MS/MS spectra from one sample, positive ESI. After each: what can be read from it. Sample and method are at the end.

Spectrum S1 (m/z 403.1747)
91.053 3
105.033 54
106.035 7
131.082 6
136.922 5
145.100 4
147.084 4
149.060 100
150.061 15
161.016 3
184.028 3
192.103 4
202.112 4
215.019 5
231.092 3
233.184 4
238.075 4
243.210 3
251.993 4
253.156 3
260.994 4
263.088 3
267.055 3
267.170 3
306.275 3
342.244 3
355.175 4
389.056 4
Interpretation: Best ion formula, uncertain: C22H27O7+. (p = 0.62). Retention 379 s.
Candidates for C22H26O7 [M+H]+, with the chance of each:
  0.37 Cc1ccc(C2OC(CO)C(O)C(O)C2O)cc1Cc1ccc2c(c1)OCCO2
  0.06 2-[2-[2-(2-benzoyloxyethoxy)ethoxy]ethoxy]ethyl benzoate, O=C(OCCOCCOCCOCCOC(=O)c1ccccc1)c1ccccc1
  0.57 not listed

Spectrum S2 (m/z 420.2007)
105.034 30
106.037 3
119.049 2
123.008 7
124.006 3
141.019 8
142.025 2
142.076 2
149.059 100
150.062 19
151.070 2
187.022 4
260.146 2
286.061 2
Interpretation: Likely 2-[2-[2-(2-benzoyloxyethoxy)ethoxy]ethoxy]ethyl benzoate, O=C(OCCOCCOCCOCCOC(=O)c1ccccc1)c1ccccc1 (C22H26O7, [M+NH4]+). Likely class: Benzene and substituted derivatives. (p = 0.75). Retention 380 s.
Candidates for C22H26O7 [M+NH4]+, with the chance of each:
  0.75 2-[2-[2-(2-benzoyloxyethoxy)ethoxy]ethoxy]ethyl benzoate, O=C(OCCOCCOCCOCCOC(=O)c1ccccc1)c1ccccc1
  0.25 not listed

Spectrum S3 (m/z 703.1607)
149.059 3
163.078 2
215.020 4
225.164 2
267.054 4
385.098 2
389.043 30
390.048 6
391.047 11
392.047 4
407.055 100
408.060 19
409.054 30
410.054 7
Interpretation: Candidate ion formulas, none certain: C28H32FN2O18+ (98% of fragment height); C29H33F2N2O14S+ (100% of fragment height). Retention 383 s.

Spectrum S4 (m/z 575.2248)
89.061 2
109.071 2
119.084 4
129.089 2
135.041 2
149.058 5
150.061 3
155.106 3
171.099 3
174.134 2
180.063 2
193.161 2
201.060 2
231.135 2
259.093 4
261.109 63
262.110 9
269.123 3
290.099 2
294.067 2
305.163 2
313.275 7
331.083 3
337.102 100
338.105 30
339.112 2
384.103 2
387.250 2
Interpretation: Assigned ions: 337.102 C18H18NaO5+, 261.109 C13H18NaO4+. Best ion formula, uncertain: C31H36NaO9+. (p = 0.60). Retention 386 s.

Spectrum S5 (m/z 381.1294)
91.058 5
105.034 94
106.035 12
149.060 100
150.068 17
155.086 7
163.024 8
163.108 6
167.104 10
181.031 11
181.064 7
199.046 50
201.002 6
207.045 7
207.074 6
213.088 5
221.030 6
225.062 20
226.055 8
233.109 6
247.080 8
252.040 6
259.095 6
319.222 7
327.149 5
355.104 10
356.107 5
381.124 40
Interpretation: Likely Triethylene glycol dibenzoate, O=C(OCCOCCOCCOC(=O)c1ccccc1)c1ccccc1 (C20H22O6, [M+Na]+). A better scan would help confirm this. (p = 0.77). Retention 386 s.
Candidates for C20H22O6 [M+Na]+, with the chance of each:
  0.77 Triethylene glycol dibenzoate, O=C(OCCOCCOCCOC(=O)c1ccccc1)c1ccccc1
  0.23 not listed

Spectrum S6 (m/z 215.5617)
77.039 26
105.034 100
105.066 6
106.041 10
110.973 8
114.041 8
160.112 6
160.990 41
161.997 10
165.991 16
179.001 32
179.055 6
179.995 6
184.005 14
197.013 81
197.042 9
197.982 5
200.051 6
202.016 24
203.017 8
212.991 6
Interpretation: Unassigned. Retention 387 s.

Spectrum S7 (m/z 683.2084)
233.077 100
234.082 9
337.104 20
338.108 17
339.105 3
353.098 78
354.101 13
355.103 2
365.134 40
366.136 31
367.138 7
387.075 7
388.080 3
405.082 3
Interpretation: Best ion formula, uncertain: C36H36NaO12+. This ion alone may not settle the call. (p = 0.67). Retention 394 s.

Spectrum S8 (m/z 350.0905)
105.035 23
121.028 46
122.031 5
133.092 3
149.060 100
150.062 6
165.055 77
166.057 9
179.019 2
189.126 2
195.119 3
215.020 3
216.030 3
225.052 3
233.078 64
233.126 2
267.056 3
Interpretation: Unassigned. Retention 394 s.

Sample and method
Source: Homo sapiens
MS platform: maXis
Study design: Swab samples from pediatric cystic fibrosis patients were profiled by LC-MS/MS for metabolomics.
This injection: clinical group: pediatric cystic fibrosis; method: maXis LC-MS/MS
Data set: Pediatric CF samples
